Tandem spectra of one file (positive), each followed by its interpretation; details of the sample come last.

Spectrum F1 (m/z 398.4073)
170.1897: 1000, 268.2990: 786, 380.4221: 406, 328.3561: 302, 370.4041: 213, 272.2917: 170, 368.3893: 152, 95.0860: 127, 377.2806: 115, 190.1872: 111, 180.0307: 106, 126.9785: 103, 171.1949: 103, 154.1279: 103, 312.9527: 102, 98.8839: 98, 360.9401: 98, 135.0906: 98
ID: Fragments with one fitting formula: 170.1897 C11H24N+, 135.0906 C8H11N2+. No confident formula. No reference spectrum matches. Retention time: 48.5 min.

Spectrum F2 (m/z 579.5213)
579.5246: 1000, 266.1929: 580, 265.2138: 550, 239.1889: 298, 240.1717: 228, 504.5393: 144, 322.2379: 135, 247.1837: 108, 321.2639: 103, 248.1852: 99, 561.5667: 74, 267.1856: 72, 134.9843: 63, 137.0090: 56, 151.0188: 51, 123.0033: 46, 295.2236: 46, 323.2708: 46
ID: Tentative composition C37H69O4+. The selected precursor is its M+2 isotope peak. Retention time: 49.0 min.

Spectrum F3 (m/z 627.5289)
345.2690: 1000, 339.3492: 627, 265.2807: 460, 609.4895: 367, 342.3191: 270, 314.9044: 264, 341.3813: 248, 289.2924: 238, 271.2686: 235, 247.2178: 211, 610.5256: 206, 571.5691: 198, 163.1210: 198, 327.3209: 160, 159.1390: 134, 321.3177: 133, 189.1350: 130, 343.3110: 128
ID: The ion is C41H71O4+. A better scan would help confirm this. Some main peaks are unassigned, so the spectrum may be mixed. Retention time: 48.3 min.

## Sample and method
Sample origin: Homo sapiens
Instrument: LTQ Orbitrap Velos
Study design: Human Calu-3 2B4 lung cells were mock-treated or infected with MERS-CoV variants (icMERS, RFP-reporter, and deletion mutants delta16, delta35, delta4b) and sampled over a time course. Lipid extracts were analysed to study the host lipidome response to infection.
Material: Calu-3 2B4 cells
Time: 24 hours
Method: lipidomics, positive mode
Treatment: icMERS-CoV infection
Dataset: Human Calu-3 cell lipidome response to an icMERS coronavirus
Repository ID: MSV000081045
